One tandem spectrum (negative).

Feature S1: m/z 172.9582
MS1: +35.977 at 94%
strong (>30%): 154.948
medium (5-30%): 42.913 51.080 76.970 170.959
Likely inorganic or metal-containing ion. Confidence 0.80. It comes off at 13.5 min. Collision energy 77.

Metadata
Species: Escherichia coli
MS platform: Thermo Orbitrap Exploris 240
Sample metadata: material: bacterial cell pellet; time: 4 h; dose: 4x MIC; strain: clinical isolate
Study: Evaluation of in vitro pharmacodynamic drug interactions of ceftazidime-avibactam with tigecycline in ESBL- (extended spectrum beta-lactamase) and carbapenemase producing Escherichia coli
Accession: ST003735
